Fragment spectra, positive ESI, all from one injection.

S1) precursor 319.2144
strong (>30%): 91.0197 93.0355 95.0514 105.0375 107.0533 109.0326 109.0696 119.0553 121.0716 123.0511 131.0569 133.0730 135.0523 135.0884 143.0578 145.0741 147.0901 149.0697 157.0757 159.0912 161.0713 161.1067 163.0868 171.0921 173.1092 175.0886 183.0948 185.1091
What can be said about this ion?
Small ions: 171.0921 C11H11N2+, 157.0757 C10H9N2+. Formula: undetermined. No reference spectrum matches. RT = 4.5 min

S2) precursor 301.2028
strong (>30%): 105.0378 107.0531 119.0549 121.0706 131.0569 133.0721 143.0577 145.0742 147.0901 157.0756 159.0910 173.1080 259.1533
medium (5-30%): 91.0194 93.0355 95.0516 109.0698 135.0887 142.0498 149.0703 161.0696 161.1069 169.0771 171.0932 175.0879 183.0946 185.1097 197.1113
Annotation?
Small ions: 161.1069 C10H13N2+, 157.0756 C10H9N2+. Formula: undetermined. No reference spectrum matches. RT = 4.3 min

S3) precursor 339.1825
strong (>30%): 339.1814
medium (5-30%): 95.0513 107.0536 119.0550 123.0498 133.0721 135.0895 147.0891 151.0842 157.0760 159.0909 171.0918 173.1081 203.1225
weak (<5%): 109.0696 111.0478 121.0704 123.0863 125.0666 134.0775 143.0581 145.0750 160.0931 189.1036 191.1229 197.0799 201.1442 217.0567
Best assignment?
Best ion formula, uncertain: C19H23N4O2+. A better scan would help confirm this. RT = 4.4 min

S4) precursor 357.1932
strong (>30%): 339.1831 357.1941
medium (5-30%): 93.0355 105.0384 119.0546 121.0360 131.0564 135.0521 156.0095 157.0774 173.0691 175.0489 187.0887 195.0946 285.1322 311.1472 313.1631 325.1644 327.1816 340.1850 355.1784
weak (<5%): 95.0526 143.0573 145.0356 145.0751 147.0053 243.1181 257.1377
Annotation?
Neutral losses: H2O to 339.1831, CH2O to 327.1816. Best ion formula, uncertain: C19H25N4O3+. This ion alone may not settle the call. RT = 4.3 min

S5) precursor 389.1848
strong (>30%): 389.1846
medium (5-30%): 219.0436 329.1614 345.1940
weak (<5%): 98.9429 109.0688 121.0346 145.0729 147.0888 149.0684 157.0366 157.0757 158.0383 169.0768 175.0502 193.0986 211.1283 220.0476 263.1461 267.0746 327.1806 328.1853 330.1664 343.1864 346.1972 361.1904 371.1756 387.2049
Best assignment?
Neutral losses: CO2 to 345.1940. Best ion formula, uncertain: C24H25N2O3+. A better scan would help confirm this. RT = 4.4 min

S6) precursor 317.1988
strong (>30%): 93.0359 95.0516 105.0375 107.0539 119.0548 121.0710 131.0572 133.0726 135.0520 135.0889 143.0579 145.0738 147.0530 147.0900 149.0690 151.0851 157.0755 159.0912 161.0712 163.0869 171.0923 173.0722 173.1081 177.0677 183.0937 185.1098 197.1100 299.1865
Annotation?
Neutral losses: H2O to 299.1865. Small ions: 157.0755 C10H9N2+. Formula: undetermined. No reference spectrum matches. RT = 4.5 min

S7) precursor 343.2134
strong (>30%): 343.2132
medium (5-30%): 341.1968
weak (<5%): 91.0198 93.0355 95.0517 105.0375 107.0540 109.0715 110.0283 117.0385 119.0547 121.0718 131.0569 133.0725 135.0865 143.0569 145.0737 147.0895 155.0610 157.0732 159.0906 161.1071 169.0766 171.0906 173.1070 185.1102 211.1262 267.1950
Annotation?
Small ions: 173.1070 C11H13N2+, 169.0766 C11H9N2+, 161.1071 C10H13N2+. Ranked ion formulas (unconfirmed): C19H27N4O2+, score 0.12. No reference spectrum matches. RT = 4.6 min

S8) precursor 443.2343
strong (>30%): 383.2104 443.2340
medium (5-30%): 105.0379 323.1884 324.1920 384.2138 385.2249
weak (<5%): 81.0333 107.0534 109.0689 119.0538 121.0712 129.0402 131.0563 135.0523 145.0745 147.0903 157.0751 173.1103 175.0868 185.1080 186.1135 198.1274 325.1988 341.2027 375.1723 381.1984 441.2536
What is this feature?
Best ion formula, uncertain: C28H31N2O3+. A better scan would help confirm this. RT = 4.2 min

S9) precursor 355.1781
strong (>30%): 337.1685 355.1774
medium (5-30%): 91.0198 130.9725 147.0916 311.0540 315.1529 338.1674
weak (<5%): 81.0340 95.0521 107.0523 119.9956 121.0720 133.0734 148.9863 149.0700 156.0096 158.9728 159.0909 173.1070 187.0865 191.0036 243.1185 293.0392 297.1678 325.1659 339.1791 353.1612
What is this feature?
Small ions: 173.1070 C11H13N2+, 81.0340 C5H5O+. Formula: undetermined. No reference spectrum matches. RT = 4.4 min

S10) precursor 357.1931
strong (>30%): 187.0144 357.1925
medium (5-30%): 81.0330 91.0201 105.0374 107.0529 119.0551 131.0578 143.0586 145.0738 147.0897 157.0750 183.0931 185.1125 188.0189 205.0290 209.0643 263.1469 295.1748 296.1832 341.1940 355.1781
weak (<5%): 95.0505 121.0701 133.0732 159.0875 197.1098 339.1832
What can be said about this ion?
Ranked ion formulas (unconfirmed): C19H25N4O3+, score 0.19. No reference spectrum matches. RT = 4.6 min

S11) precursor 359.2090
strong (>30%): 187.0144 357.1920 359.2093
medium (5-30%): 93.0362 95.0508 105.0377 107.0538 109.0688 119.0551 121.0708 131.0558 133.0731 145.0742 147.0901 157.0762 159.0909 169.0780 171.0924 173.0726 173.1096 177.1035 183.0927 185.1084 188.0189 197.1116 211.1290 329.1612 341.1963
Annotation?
Small ions: 157.0762 C10H9N2+. Ranked ion formulas (unconfirmed): C19H27N4O3+, score 0.11. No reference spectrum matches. RT = 4.6 min

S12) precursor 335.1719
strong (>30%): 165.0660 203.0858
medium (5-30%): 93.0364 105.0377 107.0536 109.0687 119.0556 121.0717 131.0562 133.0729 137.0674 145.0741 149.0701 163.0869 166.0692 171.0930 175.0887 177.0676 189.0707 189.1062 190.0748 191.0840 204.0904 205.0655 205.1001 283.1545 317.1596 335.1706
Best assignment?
Neutral losses: H2O to 317.1596. Ranked ion formulas (unconfirmed): C16H23N4O4+, score 0.09. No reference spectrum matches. RT = 4.7 min

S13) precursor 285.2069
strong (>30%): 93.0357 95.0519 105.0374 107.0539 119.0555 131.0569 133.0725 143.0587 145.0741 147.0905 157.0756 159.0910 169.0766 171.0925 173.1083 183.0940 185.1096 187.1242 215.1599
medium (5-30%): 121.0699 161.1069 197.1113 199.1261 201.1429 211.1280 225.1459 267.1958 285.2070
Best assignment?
Neutral losses: H2O to 267.1958. Small ions: 169.0766 C11H9N2+, 161.1069 C10H13N2+, 157.0756 C10H9N2+. Formula: undetermined. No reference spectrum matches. RT = 4.4 min

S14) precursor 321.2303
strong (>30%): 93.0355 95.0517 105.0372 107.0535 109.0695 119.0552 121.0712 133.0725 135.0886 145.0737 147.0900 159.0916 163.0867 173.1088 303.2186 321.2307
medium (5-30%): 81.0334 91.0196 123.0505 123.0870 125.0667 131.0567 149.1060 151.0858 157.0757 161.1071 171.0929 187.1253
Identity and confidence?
Neutral losses: H2O to 303.2186. Small ions: 161.1071 C10H13N2+, 157.0757 C10H9N2+, 81.0334 C5H5O+. Formula: undetermined. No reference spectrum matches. RT = 4.4 min

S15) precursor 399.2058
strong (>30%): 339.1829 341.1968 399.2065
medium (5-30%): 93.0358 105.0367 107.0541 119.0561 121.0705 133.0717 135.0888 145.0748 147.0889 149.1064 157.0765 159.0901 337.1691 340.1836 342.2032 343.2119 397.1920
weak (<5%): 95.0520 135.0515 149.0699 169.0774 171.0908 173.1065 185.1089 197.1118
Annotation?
Neutral losses: C2H4O2 to 339.1829. Small ions: 157.0765 C10H9N2+. Formula: undetermined. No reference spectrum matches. RT = 4.3 min

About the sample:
Species: Sarcophyton glaucum
Instrument: maXis
Method: C18 reverse phase, ESI positive, maXis
Extract: dichloromethane-methanol (1:1)
Material: soft coral tissue, dried
Latitude and longitude as deposited: 7.83 N, 134.52 E
Genotype: clade F
Dataset: Sarcophyton coral samples from Palau
